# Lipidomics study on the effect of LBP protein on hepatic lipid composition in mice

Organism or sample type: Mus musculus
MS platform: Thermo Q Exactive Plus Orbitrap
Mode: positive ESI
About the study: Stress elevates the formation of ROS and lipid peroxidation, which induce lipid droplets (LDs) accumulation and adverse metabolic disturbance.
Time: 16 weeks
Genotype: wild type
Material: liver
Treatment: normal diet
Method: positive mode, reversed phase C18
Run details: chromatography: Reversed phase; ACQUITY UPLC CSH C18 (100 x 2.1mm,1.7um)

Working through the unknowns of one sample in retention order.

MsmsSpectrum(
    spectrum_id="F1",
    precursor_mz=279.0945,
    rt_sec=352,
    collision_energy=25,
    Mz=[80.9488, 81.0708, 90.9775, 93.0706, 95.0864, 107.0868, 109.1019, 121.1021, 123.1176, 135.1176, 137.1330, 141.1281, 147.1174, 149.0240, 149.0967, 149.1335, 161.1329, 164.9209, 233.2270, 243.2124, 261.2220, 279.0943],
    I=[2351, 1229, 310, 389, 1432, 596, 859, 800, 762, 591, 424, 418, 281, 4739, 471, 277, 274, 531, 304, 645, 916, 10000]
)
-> Tentative composition C18H16OP+. The call may need more than this one scan. The spectrum may be mixed.

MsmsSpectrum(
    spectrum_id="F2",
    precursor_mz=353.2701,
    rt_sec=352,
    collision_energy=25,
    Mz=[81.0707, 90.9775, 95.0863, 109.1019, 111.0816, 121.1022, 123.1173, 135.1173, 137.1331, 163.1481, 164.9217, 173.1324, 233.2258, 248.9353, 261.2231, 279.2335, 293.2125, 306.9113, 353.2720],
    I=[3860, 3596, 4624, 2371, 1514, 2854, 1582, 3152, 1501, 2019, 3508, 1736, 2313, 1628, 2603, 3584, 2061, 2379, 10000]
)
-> A weak lead: MG 18:3, C21H36O4, [M+H]+.
Peak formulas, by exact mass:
  81.0707: C6H9+
  95.0863: C7H11+
  109.1019: C8H13+
  111.0816: C7H11O+
  121.1022: C9H13+
  123.1173: C9H15+
  135.1173: C10H15+
  137.1331: C10H17+
  261.2231: C18H29O+ (loss of C3H8O3)
  279.2335: C18H31O2+ (loss of C3H6O2)
  293.2125: C18H29O3+ (loss of C3H8O)
  353.2720: C21H37O4+ (precursor)

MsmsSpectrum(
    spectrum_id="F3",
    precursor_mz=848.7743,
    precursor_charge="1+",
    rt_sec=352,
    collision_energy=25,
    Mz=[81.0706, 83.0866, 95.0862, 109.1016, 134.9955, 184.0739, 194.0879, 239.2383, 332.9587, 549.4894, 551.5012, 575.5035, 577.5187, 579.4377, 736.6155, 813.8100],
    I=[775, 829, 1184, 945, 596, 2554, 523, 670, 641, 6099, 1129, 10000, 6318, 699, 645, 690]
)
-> Ion formula C53H102NO6+; adduct and structure open. A better scan would help confirm this.

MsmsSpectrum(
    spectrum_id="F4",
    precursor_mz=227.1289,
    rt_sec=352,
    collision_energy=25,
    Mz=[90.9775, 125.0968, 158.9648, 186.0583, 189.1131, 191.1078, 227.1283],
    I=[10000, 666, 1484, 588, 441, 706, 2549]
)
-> Tentative composition C12H19O4+. May be an in-source fragment. Some main peaks are unassigned, so the spectrum may be mixed. The spectrum may be mixed.

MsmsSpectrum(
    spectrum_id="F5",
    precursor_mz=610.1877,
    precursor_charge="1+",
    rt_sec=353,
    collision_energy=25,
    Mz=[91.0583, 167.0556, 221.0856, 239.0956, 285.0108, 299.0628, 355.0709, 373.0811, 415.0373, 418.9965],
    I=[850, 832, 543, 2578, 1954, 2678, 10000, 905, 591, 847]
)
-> Likely siloxane background ion.

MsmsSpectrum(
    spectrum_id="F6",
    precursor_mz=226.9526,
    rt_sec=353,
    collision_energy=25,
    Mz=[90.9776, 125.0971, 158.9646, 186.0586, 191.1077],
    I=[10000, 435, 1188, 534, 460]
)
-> Reads as salt cluster ion (C3HO4F3Na3+). The spectrum may be mixed.

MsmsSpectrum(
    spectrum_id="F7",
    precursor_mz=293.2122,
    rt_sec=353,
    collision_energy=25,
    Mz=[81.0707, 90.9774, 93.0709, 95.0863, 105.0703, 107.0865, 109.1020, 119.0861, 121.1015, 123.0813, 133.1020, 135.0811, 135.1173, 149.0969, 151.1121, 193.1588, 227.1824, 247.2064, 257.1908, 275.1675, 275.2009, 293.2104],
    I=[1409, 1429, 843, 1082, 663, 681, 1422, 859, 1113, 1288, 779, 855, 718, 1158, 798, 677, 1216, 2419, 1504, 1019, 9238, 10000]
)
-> Losses from the precursor: CH2O2 to 247.2064. Fragments with one fitting formula: 149.0969 C10H13O+, 133.1020 C10H13+, 123.0813 C8H11O+, 119.0861 C9H11+, 109.1020 C8H13+, 107.0865 C8H11+, 105.0703 C8H9+, 95.0863 C7H11+, 93.0709 C7H9+, 81.0707 C6H9+. Formula: undetermined. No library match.

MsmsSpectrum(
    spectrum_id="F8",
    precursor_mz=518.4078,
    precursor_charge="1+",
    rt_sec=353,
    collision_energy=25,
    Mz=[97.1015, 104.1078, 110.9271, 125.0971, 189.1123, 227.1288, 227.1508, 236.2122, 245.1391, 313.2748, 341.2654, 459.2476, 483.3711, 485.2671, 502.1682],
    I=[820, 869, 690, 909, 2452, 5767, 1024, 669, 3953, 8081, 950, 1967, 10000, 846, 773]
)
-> Tentative composition C28H56NO7+.

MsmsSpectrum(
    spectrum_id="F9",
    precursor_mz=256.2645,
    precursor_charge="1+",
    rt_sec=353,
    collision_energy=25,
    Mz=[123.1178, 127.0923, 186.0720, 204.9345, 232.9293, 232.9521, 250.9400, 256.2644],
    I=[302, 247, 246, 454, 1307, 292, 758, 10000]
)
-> Ion formula C16H34NO+; adduct and structure open. May be an in-source fragment.

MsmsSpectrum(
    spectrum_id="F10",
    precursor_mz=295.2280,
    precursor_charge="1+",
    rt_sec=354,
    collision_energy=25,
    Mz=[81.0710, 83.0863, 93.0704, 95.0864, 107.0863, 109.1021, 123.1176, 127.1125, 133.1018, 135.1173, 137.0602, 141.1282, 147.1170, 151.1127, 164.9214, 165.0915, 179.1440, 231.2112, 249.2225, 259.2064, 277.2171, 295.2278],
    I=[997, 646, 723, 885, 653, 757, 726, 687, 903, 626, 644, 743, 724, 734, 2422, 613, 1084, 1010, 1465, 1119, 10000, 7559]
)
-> Ion formula C18H31O3+; adduct and structure open.

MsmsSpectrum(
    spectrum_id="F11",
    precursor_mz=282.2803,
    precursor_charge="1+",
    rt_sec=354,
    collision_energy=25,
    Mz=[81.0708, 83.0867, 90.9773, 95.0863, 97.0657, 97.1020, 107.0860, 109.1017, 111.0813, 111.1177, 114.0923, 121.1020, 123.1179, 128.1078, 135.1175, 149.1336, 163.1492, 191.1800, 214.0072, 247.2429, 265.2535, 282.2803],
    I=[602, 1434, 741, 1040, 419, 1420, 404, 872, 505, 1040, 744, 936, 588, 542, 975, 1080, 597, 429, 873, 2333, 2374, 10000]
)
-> Ion formula C18H36NO+; adduct and structure open.
Peak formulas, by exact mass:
  81.0708: C6H9+
  83.0867: C6H11+ (loss of C12H25NO)
  95.0863: C7H11+ (loss of C11H25NO)
  97.0657: C6H9O+ (loss of C12H27N)
  97.1020: C7H13+ (loss of C11H23NO)
  107.0860: C8H11+ (loss of C10H25NO)
  109.1017: C8H13+ (loss of C10H23NO)
  111.0813: C7H11O+ (loss of C11H25N)
  111.1177: C8H15+ (loss of C10H21NO)
  114.0923: C6H12NO+ (loss of C12H24)
  121.1020: C9H13+ (loss of C9H23NO)
  123.1179: C9H15+ (loss of C9H21NO)
  128.1078: C7H14NO+ (loss of C11H22)
  135.1175: C10H15+ (loss of C8H21NO)
  149.1336: C11H17+ (loss of C7H19NO)
  282.2803: C18H36NO+ (precursor)

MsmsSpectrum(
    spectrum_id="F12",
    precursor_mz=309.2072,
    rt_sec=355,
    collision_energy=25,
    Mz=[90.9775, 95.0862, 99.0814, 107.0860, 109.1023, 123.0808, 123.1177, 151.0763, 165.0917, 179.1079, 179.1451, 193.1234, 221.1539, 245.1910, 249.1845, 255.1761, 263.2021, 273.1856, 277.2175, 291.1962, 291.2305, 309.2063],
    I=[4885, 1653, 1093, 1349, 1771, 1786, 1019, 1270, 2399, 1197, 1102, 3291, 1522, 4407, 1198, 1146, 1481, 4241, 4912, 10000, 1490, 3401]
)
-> Ion formula C18H29O4+; adduct and structure open.

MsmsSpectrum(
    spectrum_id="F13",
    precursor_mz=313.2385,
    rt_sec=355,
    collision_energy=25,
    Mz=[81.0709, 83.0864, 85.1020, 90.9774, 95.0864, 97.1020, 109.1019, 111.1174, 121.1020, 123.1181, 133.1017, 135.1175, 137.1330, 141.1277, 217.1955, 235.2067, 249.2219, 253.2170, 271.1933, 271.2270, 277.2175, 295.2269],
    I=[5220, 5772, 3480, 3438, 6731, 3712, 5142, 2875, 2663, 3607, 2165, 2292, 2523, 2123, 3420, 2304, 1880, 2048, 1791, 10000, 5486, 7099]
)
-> Ion formula C18H33O4+; adduct and structure open. The spectrum may be mixed.
Peak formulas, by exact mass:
  81.0709: C6H9+
  83.0864: C6H11+
  85.1020: C6H13+
  95.0864: C7H11+
  97.1020: C7H13+
  109.1019: C8H13+
  111.1174: C8H15+
  121.1020: C9H13+ (loss of C9H20O4)
  123.1181: C9H15+ (loss of C9H18O4)
  133.1017: C10H13+ (loss of C8H20O4)
  135.1175: C10H15+ (loss of C8H18O4)
  137.1330: C10H17+ (loss of C8H16O4)
  141.1277: C9H17O+ (loss of C9H16O3)
  235.2067: C16H27O+ (loss of C2H6O3)
  271.1933: C15H27O4+ (loss of C3H6)
  277.2175: C18H29O2+ (loss of 2 H2O)

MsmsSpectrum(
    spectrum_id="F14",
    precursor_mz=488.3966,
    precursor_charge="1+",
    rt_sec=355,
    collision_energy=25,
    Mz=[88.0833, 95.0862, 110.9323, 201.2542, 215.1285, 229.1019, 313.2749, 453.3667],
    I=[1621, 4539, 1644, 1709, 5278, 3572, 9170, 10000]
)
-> Ion formula C27H54NO6+; adduct and structure open. A better scan would help confirm this.

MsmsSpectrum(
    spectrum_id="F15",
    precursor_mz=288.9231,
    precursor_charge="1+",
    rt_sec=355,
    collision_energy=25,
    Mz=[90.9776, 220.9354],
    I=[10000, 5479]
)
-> Likely inorganic or metal-containing ion.

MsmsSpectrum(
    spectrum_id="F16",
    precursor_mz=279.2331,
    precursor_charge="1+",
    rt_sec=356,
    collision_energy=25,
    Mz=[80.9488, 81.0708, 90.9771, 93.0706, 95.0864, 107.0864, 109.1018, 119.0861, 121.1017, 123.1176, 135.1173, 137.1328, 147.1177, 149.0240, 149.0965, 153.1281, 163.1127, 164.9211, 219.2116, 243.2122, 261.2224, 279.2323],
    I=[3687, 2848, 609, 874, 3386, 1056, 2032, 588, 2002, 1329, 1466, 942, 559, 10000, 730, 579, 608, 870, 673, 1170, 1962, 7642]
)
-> Ion formula C18H31O2+; adduct and structure open. The spectrum may be mixed.

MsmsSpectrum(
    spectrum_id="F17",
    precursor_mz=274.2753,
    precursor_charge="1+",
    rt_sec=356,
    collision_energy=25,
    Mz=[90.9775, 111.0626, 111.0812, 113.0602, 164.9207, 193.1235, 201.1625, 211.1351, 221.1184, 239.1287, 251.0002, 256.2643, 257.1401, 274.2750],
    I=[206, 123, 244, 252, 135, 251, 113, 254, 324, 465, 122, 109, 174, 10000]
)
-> Tentative composition C16H36NO2+.

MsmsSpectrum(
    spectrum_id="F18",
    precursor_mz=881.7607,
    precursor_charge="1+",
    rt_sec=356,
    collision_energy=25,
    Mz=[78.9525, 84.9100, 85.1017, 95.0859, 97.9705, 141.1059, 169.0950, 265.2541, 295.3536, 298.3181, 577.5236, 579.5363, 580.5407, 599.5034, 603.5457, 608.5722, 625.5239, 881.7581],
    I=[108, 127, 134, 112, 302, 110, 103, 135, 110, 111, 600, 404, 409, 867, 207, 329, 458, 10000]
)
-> Fragments with one fitting formula: 95.0859 C7H11+, 85.1017 C6H13+. Formula: undetermined. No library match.

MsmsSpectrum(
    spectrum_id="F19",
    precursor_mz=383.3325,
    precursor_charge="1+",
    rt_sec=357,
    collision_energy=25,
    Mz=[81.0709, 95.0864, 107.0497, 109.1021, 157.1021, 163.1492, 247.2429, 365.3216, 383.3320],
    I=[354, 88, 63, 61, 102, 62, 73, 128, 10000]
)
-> Tentatively 3,5-cholestadien-7-one, CC(C)CCCC(C)C1CCC2C3C(=O)C=C4C=CCCC4(C)C3CCC12C (C27H42O, [M+H]+).
Peak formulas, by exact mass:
  81.0709: C6H9+
  95.0864: C7H11+
  107.0497: C7H7O+
  109.1021: C8H13+
  157.1021: C12H13+
  163.1492: C12H19+
  383.3320: C27H43O+ (precursor)
Possible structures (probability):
  0.51 3,5-cholestadien-7-one, CC(C)CCCC(C)C1CCC2C3C(=O)C=C4C=CCCC4(C)C3CCC12C as [M+H]+
  0.13 CC(C)CCCC(C)C1CCC2C3=CC=C4CC(=O)CCC4(C)C3CCC21C as [M+H]+
  0.04 7-Oxocholesterol, CC(C)CCCC(C)C1CCC2C3C(=O)C=C4CC(O)CCC4(C)C3CCC12C as [M+H-H2O]+
  0.04 CC(C)CCCC(C)C1CCC2C3C(C=O)=C4C=CCCC4(C)C3CCC12C as [M+H]+
  0.28 not listed

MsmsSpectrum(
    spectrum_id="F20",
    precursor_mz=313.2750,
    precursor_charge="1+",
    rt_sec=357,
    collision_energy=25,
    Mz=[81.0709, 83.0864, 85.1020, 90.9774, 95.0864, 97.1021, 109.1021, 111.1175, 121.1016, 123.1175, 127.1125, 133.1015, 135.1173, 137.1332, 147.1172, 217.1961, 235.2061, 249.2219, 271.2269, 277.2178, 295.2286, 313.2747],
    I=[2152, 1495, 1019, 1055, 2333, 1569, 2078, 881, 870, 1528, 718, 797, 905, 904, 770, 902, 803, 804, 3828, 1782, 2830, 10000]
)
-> Ion formula C19H37O3+; adduct and structure open. May be an in-source fragment.
Peak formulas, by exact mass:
  81.0709: C6H9+
  83.0864: C6H11+
  85.1020: C6H13+
  95.0864: C7H11+
  97.1021: C7H13+
  109.1021: C8H13+
  111.1175: C8H15+
  121.1016: C9H13+ (loss of C10H24O3)
  123.1175: C9H15+ (loss of C10H22O3)
  127.1125: C8H15O+ (loss of C11H22O2)
  133.1015: C10H13+ (loss of C9H24O3)
  135.1173: C10H15+ (loss of C9H22O3)
  137.1332: C10H17+ (loss of C9H20O3)
  147.1172: C11H15+ (loss of C8H22O3)
  217.1961: C16H25+ (loss of C3H12O3)
  313.2747: C19H37O3+ (precursor)

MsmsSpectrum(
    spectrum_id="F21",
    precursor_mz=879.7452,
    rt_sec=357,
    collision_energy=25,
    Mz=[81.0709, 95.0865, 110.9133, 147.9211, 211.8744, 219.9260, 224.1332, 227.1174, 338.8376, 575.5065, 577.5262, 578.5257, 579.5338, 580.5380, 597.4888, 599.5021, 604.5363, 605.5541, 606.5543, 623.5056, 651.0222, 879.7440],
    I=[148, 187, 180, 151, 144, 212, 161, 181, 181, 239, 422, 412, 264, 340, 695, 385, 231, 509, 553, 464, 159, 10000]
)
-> Fragments with one fitting formula: 95.0865 C7H11+, 81.0709 C6H9+. Formula: undetermined. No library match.

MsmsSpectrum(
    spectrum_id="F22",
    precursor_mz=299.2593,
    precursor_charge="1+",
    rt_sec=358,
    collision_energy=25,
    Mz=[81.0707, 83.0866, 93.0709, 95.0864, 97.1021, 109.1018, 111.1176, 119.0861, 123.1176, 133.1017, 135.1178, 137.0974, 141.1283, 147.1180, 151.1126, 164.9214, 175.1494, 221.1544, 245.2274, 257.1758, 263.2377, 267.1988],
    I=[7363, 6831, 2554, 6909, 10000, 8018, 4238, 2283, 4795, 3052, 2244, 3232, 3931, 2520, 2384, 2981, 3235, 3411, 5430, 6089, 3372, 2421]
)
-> C18H35O3+; most likely C18H34O3 as [M+H]+. No structure assigned. The spectrum may be mixed.
Peak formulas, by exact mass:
  81.0707: C6H9+
  83.0866: C6H11+
  93.0709: C7H9+
  95.0864: C7H11+
  97.1021: C7H13+
  109.1018: C8H13+ (loss of C10H22O3)
  111.1176: C8H15+ (loss of C10H20O3)
  119.0861: C9H11+ (loss of C9H24O3)
  123.1176: C9H15+ (loss of C9H20O3)
  133.1017: C10H13+ (loss of C8H22O3)
  135.1178: C10H15+ (loss of C8H20O3)
  137.0974: C9H13O+ (loss of C9H22O2)
  141.1283: C9H17O+ (loss of C9H18O2)
  147.1180: C11H15+ (loss of C7H20O3)
  151.1126: C10H15O+ (loss of C8H20O2)
Possible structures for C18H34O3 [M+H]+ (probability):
  0.11 FA 18:1+1O, CCCCCCCCC1OC1CCCCCCCC(=O)O
  0.05 10-Oxooctadecanoic acid, CCCCCCCCC(=O)CCCCCCCCC(=O)O
  0.04 12-Oxooctadecanoic acid, CCCCCCC(=O)CCCCCCCCCCC(=O)O
  0.80 not listed
